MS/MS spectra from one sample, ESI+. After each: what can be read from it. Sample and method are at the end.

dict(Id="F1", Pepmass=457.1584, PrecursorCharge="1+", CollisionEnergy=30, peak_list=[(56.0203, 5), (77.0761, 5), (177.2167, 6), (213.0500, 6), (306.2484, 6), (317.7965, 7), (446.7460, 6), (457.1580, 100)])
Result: The ion is C21H26N2NaO8+. This ion alone may not settle the call. Retention 5.7 min.

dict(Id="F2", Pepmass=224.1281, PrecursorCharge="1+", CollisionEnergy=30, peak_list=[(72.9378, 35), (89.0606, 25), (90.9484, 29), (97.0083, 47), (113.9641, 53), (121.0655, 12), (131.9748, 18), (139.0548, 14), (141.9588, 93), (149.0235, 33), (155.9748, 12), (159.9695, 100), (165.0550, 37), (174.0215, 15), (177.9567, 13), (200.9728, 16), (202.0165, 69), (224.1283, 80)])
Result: Ion formula probably C12H18NO3+. This spectrum alone may not be enough to confirm it. Some main peaks are unassigned, so the spectrum may be mixed. Retention 5.7 min.

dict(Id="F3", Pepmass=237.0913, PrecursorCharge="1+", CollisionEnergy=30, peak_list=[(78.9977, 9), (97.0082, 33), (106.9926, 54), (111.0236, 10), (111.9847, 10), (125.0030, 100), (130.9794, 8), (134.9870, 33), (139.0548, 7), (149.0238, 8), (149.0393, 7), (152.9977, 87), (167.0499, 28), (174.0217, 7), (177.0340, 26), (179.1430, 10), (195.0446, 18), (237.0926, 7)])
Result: No confident match or formula. The spectrum may be mixed. Retention 5.7 min.

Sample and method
Species named by the depositors: Reticulitermes speratus
Mass spectrometer: Q Exactive
Sample metadata: sex: female; organism: Reticulitermes speratus; tissue: Secondary queen midgut content; isolate: SQMC_MT548
